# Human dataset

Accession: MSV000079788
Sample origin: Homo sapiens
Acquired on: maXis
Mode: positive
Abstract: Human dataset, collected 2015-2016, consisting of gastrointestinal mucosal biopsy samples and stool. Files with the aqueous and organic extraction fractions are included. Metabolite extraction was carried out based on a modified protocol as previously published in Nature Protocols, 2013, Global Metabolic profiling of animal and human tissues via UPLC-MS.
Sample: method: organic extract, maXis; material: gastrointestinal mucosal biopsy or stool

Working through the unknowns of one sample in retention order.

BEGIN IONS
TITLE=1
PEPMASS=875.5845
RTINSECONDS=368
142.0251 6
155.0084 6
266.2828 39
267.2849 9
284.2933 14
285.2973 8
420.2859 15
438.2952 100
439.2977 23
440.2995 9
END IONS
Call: Tentative composition C42H89N2O12P2+. (p = 0.58).
Fragment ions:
- 142.0251 C2H9NO4P+
- 266.2828 C18H36N+
- 284.2933 C18H38NO+

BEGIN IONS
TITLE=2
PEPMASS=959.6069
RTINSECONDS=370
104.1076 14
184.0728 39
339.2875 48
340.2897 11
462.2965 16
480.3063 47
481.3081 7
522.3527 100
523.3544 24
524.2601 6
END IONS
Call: Tentative composition C46H93N2O14P2+. (p = 0.76).
Fragment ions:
- 104.1076 C5H14NO+
- 184.0728 C5H15NO4P+
- 339.2875 C21H39O3+

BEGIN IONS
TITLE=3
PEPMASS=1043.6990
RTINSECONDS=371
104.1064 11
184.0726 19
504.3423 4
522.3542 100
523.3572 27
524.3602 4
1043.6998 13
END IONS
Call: Composition C52H105N2O14P2+; not identified further. Some main peaks are unassigned, so the spectrum may be mixed.

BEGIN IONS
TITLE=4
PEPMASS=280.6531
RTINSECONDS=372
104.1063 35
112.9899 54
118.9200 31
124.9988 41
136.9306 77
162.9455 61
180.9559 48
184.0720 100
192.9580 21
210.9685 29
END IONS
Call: Reads as inorganic or metal-containing ion. (p = 0.80)

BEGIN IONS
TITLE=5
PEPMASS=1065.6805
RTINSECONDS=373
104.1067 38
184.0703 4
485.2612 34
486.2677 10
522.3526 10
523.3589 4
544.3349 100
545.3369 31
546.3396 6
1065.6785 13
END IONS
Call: Composition C52H104N2NaO14P2+; not identified further. Some main peaks are unassigned, so the spectrum may be mixed.

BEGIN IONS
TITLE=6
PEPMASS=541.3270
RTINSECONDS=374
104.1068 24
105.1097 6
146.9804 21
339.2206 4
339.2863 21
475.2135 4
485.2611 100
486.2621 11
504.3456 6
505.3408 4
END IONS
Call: Losses from the precursor: C4H8 to 485.2611. Fragments with one fitting formula: 104.1068 C5H14NO+. Commonly read as 104.1068 (choline), though other structures fit.

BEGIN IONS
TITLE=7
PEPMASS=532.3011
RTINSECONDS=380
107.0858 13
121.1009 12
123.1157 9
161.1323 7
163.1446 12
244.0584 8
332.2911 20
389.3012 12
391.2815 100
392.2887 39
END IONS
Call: Tentative composition C26H47NO8P+.
Fragment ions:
- 107.0858 C8H11+
- 121.1009 C9H13+
- 123.1157 C9H15+
- 161.1323 C12H17+
- 389.3012 C25H41O3+
- 391.2815 C24H39O4+
- 392.2887 C20H43NO4P+

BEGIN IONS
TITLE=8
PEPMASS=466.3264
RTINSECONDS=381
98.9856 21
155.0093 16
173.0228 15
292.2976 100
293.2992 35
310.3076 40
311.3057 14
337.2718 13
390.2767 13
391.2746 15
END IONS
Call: A weak lead: LPE O-18:1, C23H48NO6P, [M+H]+. This scan alone may not settle the call. (p = 0.53).
Fragment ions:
- 155.0093 C3H8O5P+
- 292.2976 C20H38N+
- 310.3076 C20H40NO+
- 337.2718 C21H37O3+
- 390.2767 C20H41NO4P+ loss of C3H8O2

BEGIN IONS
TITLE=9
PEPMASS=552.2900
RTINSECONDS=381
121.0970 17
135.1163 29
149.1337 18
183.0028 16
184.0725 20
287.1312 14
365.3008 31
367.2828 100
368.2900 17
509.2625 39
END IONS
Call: Tentative composition C25H47NO10P+. (p = 0.55).
Fragment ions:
- 135.1163 C10H15+
- 183.0028 C4H8O6P+
- 184.0725 C5H15NO4P+
- 365.3008 C23H41O3+
- 367.2828 C22H39O4+
- 368.2900 C18H43NO4P+

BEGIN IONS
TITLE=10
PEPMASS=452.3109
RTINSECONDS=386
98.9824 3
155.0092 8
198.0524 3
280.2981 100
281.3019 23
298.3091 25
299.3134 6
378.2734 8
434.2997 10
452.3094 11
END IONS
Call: A weak lead: LPE O-17:1, C22H46NO6P, [M+H]+. (p = 0.61).
Fragment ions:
- 155.0092 C3H8O5P+
- 280.2981 C19H38N+
- 298.3091 C19H40NO+
- 378.2734 C19H41NO4P+ loss of C3H6O2
- 434.2997 C22H45NO5P+ loss of H2O
- 452.3094 C22H47NO6P+ precursor

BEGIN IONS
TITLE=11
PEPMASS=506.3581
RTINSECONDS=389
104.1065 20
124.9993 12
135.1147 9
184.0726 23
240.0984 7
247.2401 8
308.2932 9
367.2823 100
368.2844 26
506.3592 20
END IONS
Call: Composition C26H53NO6P+; not identified further.

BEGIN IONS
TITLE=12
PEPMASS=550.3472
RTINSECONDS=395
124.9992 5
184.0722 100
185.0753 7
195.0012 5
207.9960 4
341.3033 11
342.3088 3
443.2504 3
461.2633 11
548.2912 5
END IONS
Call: Probably PC 19:1, C27H52NO8P, as [M+H]+. (p = 0.73).
Fragment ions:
- 124.9992 C2H6O4P+
- 184.0722 C5H15NO4P+
- 341.3033 C21H41O3+
- 461.2633 C23H42O7P+ loss of C4H11NO

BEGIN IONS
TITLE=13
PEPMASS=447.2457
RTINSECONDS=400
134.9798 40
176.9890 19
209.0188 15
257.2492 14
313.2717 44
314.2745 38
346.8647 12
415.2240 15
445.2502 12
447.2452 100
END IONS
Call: Ion C20H41NaO7P+, likely [M+Na]+ of C20H41O7P; structure open. This scan alone may not settle the call. (p = 0.71).
Fragment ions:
- 134.9798 CH5NaO4P+
- 313.2717 C19H37O3+
- 415.2240 C19H37NaO6P+ loss of CH4O
- 447.2452 C20H41NaO7P+ precursor
Structure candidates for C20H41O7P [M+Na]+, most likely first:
- CCCCCCCCCCCCCCCC(=O)OCC(O)COP(=O)(O)OC: 0.25
- none of these: 0.75

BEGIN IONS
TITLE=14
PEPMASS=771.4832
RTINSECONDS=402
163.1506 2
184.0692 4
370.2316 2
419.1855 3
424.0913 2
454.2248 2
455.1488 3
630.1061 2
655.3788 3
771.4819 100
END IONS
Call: Tentative composition C39H72NaO13+. This ion alone may not settle the call.

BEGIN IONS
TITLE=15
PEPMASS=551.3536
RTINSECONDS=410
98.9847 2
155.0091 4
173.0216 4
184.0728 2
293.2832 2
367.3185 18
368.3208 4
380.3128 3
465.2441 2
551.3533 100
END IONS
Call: Tentative composition C29H52NaO8+. This ion alone may not settle the call. (p = 0.70).
Fragment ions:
- 293.2832 C20H37O+
- 465.2441 C23H38NaO8+ loss of C6H14
- 551.3533 C29H52NaO8+ precursor
